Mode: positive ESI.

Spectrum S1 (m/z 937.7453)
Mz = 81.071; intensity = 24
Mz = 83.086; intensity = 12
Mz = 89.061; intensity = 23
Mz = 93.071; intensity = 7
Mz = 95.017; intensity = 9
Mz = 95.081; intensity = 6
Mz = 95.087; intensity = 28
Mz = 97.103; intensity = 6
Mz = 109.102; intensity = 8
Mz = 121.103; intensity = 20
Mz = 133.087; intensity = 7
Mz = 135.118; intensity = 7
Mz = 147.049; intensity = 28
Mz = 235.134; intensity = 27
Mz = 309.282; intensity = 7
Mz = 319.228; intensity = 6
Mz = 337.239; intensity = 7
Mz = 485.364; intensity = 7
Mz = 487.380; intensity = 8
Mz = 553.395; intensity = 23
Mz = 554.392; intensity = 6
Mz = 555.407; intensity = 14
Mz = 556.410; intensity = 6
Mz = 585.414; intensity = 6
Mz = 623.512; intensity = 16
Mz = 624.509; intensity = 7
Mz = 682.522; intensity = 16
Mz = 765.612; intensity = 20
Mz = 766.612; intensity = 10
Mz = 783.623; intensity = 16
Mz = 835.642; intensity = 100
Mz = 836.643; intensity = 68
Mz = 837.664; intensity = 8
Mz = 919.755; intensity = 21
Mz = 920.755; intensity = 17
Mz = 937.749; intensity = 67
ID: Ion formula C57H102NaO8+; adduct and structure open. This scan alone may not settle the call. Observed at 6.9 min.

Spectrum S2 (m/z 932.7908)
Mz = 79.056; intensity = 21
Mz = 81.070; intensity = 97; id = C6H9+
Mz = 83.087; intensity = 33
Mz = 91.056; intensity = 16
Mz = 93.070; intensity = 38; id = C7H9+
Mz = 95.086; intensity = 100; id = C7H11+
Mz = 97.066; intensity = 9
Mz = 97.102; intensity = 35; id = C7H13+
Mz = 105.071; intensity = 11
Mz = 107.086; intensity = 27; id = C8H11+
Mz = 109.102; intensity = 53; id = C8H13+
Mz = 111.118; intensity = 8; id = C8H15+
Mz = 119.086; intensity = 18; id = C9H11+
Mz = 121.103; intensity = 41
Mz = 123.119; intensity = 20
Mz = 131.087; intensity = 8
Mz = 133.101; intensity = 16; id = C10H13+
Mz = 135.117; intensity = 32; id = C10H15+
Mz = 147.119; intensity = 12
Mz = 149.133; intensity = 23; id = C11H17+
Mz = 161.135; intensity = 14
Mz = 163.150; intensity = 11
Mz = 263.238; intensity = 19; id = C18H31O+
Mz = 265.257; intensity = 12
Mz = 339.295; intensity = 13; id = C24H37N+•
Mz = 447.354; intensity = 9
Mz = 599.505; intensity = 53; id = C39H67O4+
Mz = 600.506; intensity = 23
Mz = 601.519; intensity = 94; id = C39H69O4+
Mz = 602.521; intensity = 44
Mz = 603.543; intensity = 9
Mz = 615.498; intensity = 17; id = C39H67O5+
Mz = 616.511; intensity = 10; id = C39H68O5+•
Mz = 617.513; intensity = 15; id = C39H69O5+
Mz = 881.781; intensity = 14
Mz = 882.784; intensity = 10
ID: Ion formula probably C57H106NO8+. Estimated probability 0.56. Observed at 7.0 min.

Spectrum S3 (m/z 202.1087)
Mz = 79.030; intensity = 2
Mz = 80.034; intensity = 1
Mz = 80.038; intensity = 5
Mz = 81.046; intensity = 1
Mz = 83.061; intensity = 1
Mz = 93.046; intensity = 4
Mz = 95.061; intensity = 5; id = C5H7N2+ loss of C5H5N3
Mz = 107.062; intensity = 1
Mz = 119.062; intensity = 2
Mz = 120.056; intensity = 14; id = C6H6N3+ loss of C4H6N2
Mz = 121.065; intensity = 4
Mz = 121.078; intensity = 1
Mz = 122.073; intensity = 4
Mz = 123.080; intensity = 2
Mz = 124.087; intensity = 16; id = C6H10N3+ loss of C4H2N2
Mz = 134.073; intensity = 5
Mz = 135.068; intensity = 3
Mz = 136.089; intensity = 4
Mz = 161.082; intensity = 100; id = C8H9N4+ loss of C2H3N
Mz = 162.088; intensity = 9
Mz = 162.103; intensity = 1
Mz = 163.100; intensity = 4
Mz = 164.108; intensity = 1
Mz = 175.101; intensity = 3
Mz = 179.093; intensity = 15
Mz = 187.099; intensity = 2
Mz = 202.109; intensity = 22; id = C10H12N5+ precursor
ID: Ion formula C10H12N5+; adduct and structure open. This scan alone may not settle the call. Estimated probability 0.98. Observed at 6.9 min.

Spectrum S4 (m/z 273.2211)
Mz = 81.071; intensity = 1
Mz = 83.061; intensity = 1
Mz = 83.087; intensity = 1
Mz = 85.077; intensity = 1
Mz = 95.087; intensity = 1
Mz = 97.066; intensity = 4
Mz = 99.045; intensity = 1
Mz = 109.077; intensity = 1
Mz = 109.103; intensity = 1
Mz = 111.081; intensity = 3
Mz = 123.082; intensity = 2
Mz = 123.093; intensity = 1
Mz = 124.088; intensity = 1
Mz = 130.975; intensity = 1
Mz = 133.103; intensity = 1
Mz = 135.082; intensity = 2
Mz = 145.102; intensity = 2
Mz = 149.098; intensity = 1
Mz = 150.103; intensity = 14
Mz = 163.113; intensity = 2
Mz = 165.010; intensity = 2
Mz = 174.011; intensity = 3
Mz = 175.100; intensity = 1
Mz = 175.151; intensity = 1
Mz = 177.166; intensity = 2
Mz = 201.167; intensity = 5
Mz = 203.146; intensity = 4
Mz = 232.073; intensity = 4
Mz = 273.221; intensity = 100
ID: C19H29O+; most likely C19H28O as [M+H]+. No structure assigned. Observed at 6.9 min.

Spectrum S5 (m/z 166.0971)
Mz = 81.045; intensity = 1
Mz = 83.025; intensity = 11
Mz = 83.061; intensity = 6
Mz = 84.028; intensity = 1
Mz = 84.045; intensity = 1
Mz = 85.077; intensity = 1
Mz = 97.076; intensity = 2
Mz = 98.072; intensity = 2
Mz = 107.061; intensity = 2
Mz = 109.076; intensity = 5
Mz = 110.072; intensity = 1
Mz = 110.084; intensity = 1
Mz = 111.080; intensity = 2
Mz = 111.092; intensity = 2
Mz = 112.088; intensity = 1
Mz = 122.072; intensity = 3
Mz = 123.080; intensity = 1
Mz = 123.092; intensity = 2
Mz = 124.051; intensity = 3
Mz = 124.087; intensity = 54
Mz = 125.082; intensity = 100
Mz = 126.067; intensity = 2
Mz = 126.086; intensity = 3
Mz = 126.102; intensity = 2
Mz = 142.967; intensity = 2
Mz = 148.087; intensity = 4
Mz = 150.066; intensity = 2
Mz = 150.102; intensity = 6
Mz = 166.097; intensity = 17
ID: Ion formula C8H12N3O+; adduct and structure open. This scan alone may not settle the call. Observed at 7.0 min.

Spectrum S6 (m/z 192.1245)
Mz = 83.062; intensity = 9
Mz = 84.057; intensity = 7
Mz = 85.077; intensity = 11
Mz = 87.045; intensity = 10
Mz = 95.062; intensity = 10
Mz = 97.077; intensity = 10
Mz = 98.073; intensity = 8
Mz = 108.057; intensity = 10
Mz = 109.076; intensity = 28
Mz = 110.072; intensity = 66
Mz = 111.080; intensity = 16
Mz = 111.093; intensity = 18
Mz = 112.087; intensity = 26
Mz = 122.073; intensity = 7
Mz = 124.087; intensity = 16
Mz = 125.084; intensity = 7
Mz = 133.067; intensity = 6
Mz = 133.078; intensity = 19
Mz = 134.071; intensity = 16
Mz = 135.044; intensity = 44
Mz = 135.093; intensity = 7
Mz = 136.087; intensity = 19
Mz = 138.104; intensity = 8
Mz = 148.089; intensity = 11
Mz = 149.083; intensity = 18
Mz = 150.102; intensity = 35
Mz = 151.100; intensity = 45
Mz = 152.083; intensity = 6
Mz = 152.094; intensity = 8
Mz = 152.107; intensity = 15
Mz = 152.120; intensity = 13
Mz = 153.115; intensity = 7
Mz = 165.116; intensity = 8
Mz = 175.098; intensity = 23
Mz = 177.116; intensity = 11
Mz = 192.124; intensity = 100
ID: Ion formula C9H14N5+; adduct and structure open. This scan alone may not settle the call. Observed at 6.9 min.

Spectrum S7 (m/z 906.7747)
Mz = 79.055; intensity = 24; id = C6H7+
Mz = 81.070; intensity = 94; id = C6H9+
Mz = 83.086; intensity = 47; id = C6H11+
Mz = 91.056; intensity = 14
Mz = 93.070; intensity = 35; id = C7H9+
Mz = 95.086; intensity = 100; id = C7H11+
Mz = 97.102; intensity = 37; id = C7H13+
Mz = 107.086; intensity = 27; id = C8H11+
Mz = 109.101; intensity = 65; id = C8H13+
Mz = 111.117; intensity = 15; id = C8H15+
Mz = 119.087; intensity = 13
Mz = 121.101; intensity = 52; id = C9H13+
Mz = 123.117; intensity = 26; id = C9H15+
Mz = 133.101; intensity = 11; id = C10H13+
Mz = 135.117; intensity = 41; id = C10H15+
Mz = 137.132; intensity = 12; id = C10H17+
Mz = 139.112; intensity = 14; id = C9H15O+
Mz = 149.132; intensity = 18; id = C11H17+
Mz = 163.148; intensity = 11; id = C12H19+
Mz = 245.226; intensity = 12; id = C18H29+
Mz = 263.237; intensity = 21; id = C18H31O+
Mz = 265.252; intensity = 17; id = C18H33O+
Mz = 339.289; intensity = 19; id = C21H39O3+
Mz = 447.346; intensity = 11
Mz = 573.487; intensity = 73; id = C37H65O4+
Mz = 574.491; intensity = 34
Mz = 575.503; intensity = 81; id = C37H67O4+
Mz = 576.506; intensity = 34
Mz = 589.482; intensity = 26; id = C37H65O5+
Mz = 599.502; intensity = 11
Mz = 601.518; intensity = 37; id = C39H69O4+
Mz = 602.521; intensity = 17
Mz = 603.534; intensity = 34; id = C39H71O4+
Mz = 604.539; intensity = 16
Mz = 617.514; intensity = 12; id = C39H69O5+
Mz = 855.742; intensity = 10
ID: Ion formula probably C55H104NO8+. Estimated probability 0.54. Observed at 7.0 min.

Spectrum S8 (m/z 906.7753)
Mz = 79.055; intensity = 26; id = C6H7+
Mz = 81.070; intensity = 100; id = C6H9+
Mz = 83.086; intensity = 46; id = C6H11+
Mz = 91.056; intensity = 14
Mz = 93.070; intensity = 42; id = C7H9+
Mz = 95.086; intensity = 99; id = C7H11+
Mz = 97.102; intensity = 34; id = C7H13+
Mz = 107.086; intensity = 29; id = C8H11+
Mz = 109.101; intensity = 68; id = C8H13+
Mz = 111.117; intensity = 16; id = C8H15+
Mz = 119.086; intensity = 15; id = C9H11+
Mz = 121.101; intensity = 51; id = C9H13+
Mz = 123.117; intensity = 24; id = C9H15+
Mz = 133.103; intensity = 14
Mz = 135.117; intensity = 41; id = C10H15+
Mz = 137.133; intensity = 11; id = C10H17+
Mz = 139.112; intensity = 12; id = C9H15O+
Mz = 147.117; intensity = 12; id = C11H15+
Mz = 149.132; intensity = 21; id = C11H17+
Mz = 163.150; intensity = 10
Mz = 245.226; intensity = 11; id = C18H29+
Mz = 263.237; intensity = 18; id = C18H31O+
Mz = 265.252; intensity = 14; id = C18H33O+
Mz = 339.289; intensity = 19; id = C21H39O3+
Mz = 447.347; intensity = 11; id = C28H47O4+
Mz = 573.487; intensity = 69; id = C37H65O4+
Mz = 574.490; intensity = 30
Mz = 575.503; intensity = 89; id = C37H67O4+
Mz = 576.507; intensity = 38
Mz = 589.483; intensity = 23; id = C37H65O5+
Mz = 590.486; intensity = 11
Mz = 601.518; intensity = 42; id = C39H69O4+
Mz = 602.522; intensity = 22
Mz = 603.534; intensity = 29; id = C39H71O4+
Mz = 617.513; intensity = 14; id = C39H69O5+
Mz = 855.742; intensity = 10
ID: Ion formula probably C55H104NO8+. Estimated probability 0.54. Observed at 6.9 min.

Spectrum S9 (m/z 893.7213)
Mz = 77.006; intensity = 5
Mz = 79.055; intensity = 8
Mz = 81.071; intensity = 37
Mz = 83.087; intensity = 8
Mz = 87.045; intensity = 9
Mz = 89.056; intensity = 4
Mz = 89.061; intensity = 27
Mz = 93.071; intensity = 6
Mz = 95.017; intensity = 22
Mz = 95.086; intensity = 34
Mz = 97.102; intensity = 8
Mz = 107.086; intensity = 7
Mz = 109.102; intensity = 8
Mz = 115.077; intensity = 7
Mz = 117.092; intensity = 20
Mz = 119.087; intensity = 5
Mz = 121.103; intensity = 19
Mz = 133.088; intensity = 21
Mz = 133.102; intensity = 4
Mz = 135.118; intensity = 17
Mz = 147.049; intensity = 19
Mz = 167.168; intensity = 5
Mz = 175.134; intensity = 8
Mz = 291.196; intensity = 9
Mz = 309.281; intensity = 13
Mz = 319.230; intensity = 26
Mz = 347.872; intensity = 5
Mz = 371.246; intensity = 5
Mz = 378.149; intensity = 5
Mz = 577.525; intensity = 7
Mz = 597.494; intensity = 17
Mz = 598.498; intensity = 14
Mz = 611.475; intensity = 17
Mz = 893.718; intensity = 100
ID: By mass alone: 133.102 C10H13+, 119.087 C9H11+, 107.086 C8H11+, 97.102 C7H13+, 95.086 C7H11+, 87.045 C4H7O2+, 81.071 C6H9+. Formula: undetermined. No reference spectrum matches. Observed at 6.9 min.

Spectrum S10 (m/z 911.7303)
Mz = 81.070; intensity = 17; id = C6H9+
Mz = 83.087; intensity = 9
Mz = 89.060; intensity = 11
Mz = 93.071; intensity = 10
Mz = 95.086; intensity = 16; id = C7H11+
Mz = 97.103; intensity = 9
Mz = 109.103; intensity = 11
Mz = 117.091; intensity = 11; id = C6H13O2+
Mz = 121.101; intensity = 13; id = C9H13+
Mz = 147.049; intensity = 8
Mz = 181.050; intensity = 11; id = C9H9O4+
Mz = 207.099; intensity = 14; id = C10H16NaO3+
Mz = 475.311; intensity = 9
Mz = 487.383; intensity = 9
Mz = 499.351; intensity = 8
Mz = 527.367; intensity = 11
Mz = 531.376; intensity = 9
Mz = 575.513; intensity = 9
Mz = 597.484; intensity = 13
Mz = 629.485; intensity = 8
Mz = 656.499; intensity = 14; id = C39H69NaO6+•
Mz = 657.516; intensity = 10
Mz = 739.582; intensity = 17
Mz = 740.586; intensity = 17
Mz = 757.590; intensity = 14
Mz = 758.612; intensity = 10
Mz = 767.632; intensity = 9
Mz = 768.626; intensity = 11; id = C47H85NaO6+•
Mz = 769.598; intensity = 11; id = C46H82NaO7+ loss of C9H18O
Mz = 781.594; intensity = 100; id = C47H82NaO7+ loss of C8H18O
Mz = 782.599; intensity = 54
Mz = 783.600; intensity = 11
Mz = 809.630; intensity = 15; id = C49H86NaO7+ loss of C6H14O
Mz = 893.720; intensity = 23; id = C55H98NaO7+ loss of H2O
Mz = 894.730; intensity = 19; id = C55H99NaO7+•
Mz = 911.730; intensity = 78; id = C55H100NaO8+ precursor
ID: Ion formula probably C55H100NaO8+. Observed at 6.9 min.

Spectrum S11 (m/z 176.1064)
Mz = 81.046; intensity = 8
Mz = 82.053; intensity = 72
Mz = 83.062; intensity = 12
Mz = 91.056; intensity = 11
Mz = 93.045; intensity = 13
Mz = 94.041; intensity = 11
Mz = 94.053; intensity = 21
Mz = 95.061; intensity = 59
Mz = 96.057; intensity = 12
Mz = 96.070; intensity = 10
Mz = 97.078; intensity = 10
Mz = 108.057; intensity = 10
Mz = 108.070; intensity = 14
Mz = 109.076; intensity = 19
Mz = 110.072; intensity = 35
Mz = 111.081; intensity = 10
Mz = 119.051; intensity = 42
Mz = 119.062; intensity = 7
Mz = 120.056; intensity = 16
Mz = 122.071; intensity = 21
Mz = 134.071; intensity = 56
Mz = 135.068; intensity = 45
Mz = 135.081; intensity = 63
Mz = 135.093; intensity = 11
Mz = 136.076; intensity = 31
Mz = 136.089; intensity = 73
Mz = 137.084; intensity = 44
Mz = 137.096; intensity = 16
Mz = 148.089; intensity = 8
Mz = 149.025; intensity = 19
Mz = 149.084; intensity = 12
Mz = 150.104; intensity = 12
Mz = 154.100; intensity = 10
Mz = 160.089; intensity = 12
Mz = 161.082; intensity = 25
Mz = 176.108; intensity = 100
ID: Ion formula probably C11H14NO+. This scan alone may not settle the call. Observed at 7.0 min.

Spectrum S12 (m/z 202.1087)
Mz = 79.030; intensity = 1
Mz = 80.038; intensity = 4
Mz = 81.046; intensity = 1
Mz = 83.061; intensity = 1
Mz = 93.046; intensity = 5
Mz = 95.062; intensity = 5
Mz = 107.062; intensity = 2
Mz = 108.057; intensity = 1
Mz = 109.077; intensity = 1
Mz = 110.072; intensity = 2
Mz = 114.055; intensity = 1
Mz = 119.062; intensity = 4
Mz = 120.056; intensity = 18; id = C6H6N3+ loss of C4H6N2
Mz = 121.052; intensity = 1
Mz = 121.065; intensity = 5
Mz = 122.073; intensity = 4
Mz = 123.081; intensity = 2
Mz = 124.087; intensity = 15; id = C6H10N3+ loss of C4H2N2
Mz = 134.073; intensity = 5
Mz = 135.068; intensity = 4
Mz = 136.089; intensity = 5
Mz = 142.161; intensity = 3
Mz = 148.088; intensity = 2
Mz = 160.089; intensity = 1
Mz = 161.082; intensity = 100; id = C8H9N4+ loss of C2H3N
Mz = 162.090; intensity = 10; id = C8H10N4+•
Mz = 162.105; intensity = 4
Mz = 163.100; intensity = 5
Mz = 164.107; intensity = 1
Mz = 175.100; intensity = 4
Mz = 179.093; intensity = 18
Mz = 180.098; intensity = 2
Mz = 185.084; intensity = 1
Mz = 186.104; intensity = 1
Mz = 187.100; intensity = 2
Mz = 202.109; intensity = 24; id = C10H12N5+ precursor
ID: Ion formula C10H12N5+; adduct and structure open. This scan alone may not settle the call. Estimated probability 0.98. Observed at 7.0 min.

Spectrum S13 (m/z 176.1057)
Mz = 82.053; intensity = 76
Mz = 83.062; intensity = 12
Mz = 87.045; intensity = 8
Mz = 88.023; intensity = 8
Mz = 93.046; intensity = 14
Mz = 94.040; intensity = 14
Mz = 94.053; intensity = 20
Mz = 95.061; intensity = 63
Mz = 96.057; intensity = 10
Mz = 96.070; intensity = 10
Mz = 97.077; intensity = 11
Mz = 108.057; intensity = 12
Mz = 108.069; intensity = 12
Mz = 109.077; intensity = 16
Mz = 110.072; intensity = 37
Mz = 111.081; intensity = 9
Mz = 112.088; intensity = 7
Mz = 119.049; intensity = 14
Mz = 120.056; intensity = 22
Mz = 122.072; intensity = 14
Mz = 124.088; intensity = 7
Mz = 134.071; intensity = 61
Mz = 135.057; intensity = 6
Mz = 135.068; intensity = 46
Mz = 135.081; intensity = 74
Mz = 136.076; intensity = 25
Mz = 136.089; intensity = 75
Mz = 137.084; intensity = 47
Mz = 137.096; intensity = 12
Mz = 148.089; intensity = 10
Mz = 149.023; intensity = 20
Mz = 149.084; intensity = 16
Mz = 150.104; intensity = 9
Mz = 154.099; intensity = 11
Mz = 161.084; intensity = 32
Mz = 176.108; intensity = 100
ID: By mass alone: 136.076 C8H10NO+, 135.081 C9H11O+, 134.071 C7H8N3+, 122.072 C6H8N3+, 120.056 C6H6N3+, 111.081 C7H11O+, 110.072 C5H8N3+, 109.077 C6H9N2+. Possible markers: 136.076 (tyrosine immonium), 110.072 (histidine immonium). Formula: undetermined. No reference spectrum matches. Observed at 6.9 min.

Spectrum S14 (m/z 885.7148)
Mz = 81.071; intensity = 15; id = C6H9+
Mz = 83.087; intensity = 10
Mz = 89.060; intensity = 15
Mz = 95.017; intensity = 13
Mz = 95.086; intensity = 21; id = C7H11+
Mz = 133.088; intensity = 12
Mz = 147.049; intensity = 17
Mz = 181.047; intensity = 22; id = C7H10NaO4+
Mz = 207.102; intensity = 15; id = C12H15O3+
Mz = 253.073; intensity = 12; id = C12H13O6+
Mz = 309.203; intensity = 14; id = C16H30NaO4+
Mz = 377.268; intensity = 16; id = C21H38NaO4+
Mz = 403.282; intensity = 12; id = C23H40NaO4+
Mz = 449.287; intensity = 18
Mz = 461.360; intensity = 22; id = C27H50NaO4+
Mz = 475.304; intensity = 14; id = C26H44NaO6+
Mz = 505.359; intensity = 12
Mz = 559.405; intensity = 10
Mz = 573.422; intensity = 9
Mz = 599.500; intensity = 20; id = C37H68NaO4+
Mz = 629.483; intensity = 9
Mz = 658.515; intensity = 26; id = C39H71NaO6+•
Mz = 659.536; intensity = 11
Mz = 671.524; intensity = 20; id = C40H72NaO6+
Mz = 741.600; intensity = 31; id = C45H82NaO6+ loss of C8H16O2
Mz = 742.605; intensity = 27
Mz = 743.628; intensity = 10
Mz = 755.580; intensity = 25; id = C45H80NaO7+ loss of C8H18O
Mz = 756.588; intensity = 18; id = C45H81NaO7+•
Mz = 759.625; intensity = 11
Mz = 771.625; intensity = 11
Mz = 783.611; intensity = 73; id = C47H84NaO7+ loss of C6H14O
Mz = 784.613; intensity = 38
Mz = 867.701; intensity = 24
Mz = 868.709; intensity = 20
Mz = 885.715; intensity = 100; id = C53H98NaO8+ precursor
ID: Ion formula probably C53H98NaO8+. Observed at 7.0 min.

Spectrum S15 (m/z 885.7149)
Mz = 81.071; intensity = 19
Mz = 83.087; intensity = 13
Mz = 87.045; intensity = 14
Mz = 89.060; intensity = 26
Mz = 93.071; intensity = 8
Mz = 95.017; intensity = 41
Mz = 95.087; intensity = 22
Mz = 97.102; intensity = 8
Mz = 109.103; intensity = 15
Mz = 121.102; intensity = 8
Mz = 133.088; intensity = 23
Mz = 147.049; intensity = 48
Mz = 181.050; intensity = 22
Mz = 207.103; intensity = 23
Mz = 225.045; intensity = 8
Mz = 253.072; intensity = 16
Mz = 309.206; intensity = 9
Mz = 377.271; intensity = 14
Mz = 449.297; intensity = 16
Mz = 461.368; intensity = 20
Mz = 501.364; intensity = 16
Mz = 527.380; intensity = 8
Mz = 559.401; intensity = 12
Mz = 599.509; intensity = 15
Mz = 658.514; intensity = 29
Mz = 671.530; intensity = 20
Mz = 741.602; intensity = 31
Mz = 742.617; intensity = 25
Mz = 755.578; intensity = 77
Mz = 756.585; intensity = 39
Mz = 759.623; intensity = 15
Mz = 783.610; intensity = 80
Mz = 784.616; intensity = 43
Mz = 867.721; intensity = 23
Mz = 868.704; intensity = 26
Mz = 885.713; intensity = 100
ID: Ion formula probably C53H98NaO8+. Another ion of the same compound would help confirm this. Observed at 6.9 min.

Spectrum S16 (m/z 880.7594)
Mz = 79.055; intensity = 16; id = C6H7+
Mz = 81.070; intensity = 69; id = C6H9+
Mz = 83.086; intensity = 39; id = C6H11+
Mz = 85.102; intensity = 20; id = C6H13+
Mz = 91.056; intensity = 9
Mz = 93.070; intensity = 24; id = C7H9+
Mz = 95.086; intensity = 88; id = C7H11+
Mz = 97.102; intensity = 24; id = C7H13+
Mz = 107.086; intensity = 18; id = C8H11+
Mz = 109.101; intensity = 59; id = C8H13+
Mz = 111.118; intensity = 9
Mz = 119.087; intensity = 11
Mz = 121.101; intensity = 30; id = C9H13+
Mz = 123.117; intensity = 24; id = C9H15+
Mz = 133.103; intensity = 8
Mz = 135.117; intensity = 30; id = C10H15+
Mz = 137.133; intensity = 11; id = C10H17+
Mz = 139.112; intensity = 13; id = C9H15O+
Mz = 149.132; intensity = 9; id = C11H17+
Mz = 217.195; intensity = 13; id = C16H25+
Mz = 235.205; intensity = 14; id = C16H27O+
Mz = 239.240; intensity = 9
Mz = 265.253; intensity = 9; id = C18H33O+
Mz = 313.274; intensity = 17; id = C19H37O3+
Mz = 547.472; intensity = 40; id = C35H63O4+
Mz = 548.474; intensity = 13
Mz = 549.487; intensity = 22; id = C35H65O4+
Mz = 550.492; intensity = 9
Mz = 563.467; intensity = 16; id = C35H63O5+
Mz = 573.487; intensity = 73
Mz = 574.491; intensity = 33
Mz = 575.502; intensity = 16
Mz = 577.519; intensity = 100; id = C37H69O4+
Mz = 578.522; intensity = 46
Mz = 589.482; intensity = 23
Mz = 590.485; intensity = 10
ID: C53H102NO8+; most likely C53H98O8 as [M+NH4]+. No structure assigned. Estimated probability 0.86. Observed at 6.9 min.

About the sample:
Listed for the study as a whole: Homo sapiens, environmental samples
Acquired on: Orbitrap (Q-Exactive)
Preparation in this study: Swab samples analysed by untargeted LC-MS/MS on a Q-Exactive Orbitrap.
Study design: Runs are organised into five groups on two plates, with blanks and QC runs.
Material: swab
Accession: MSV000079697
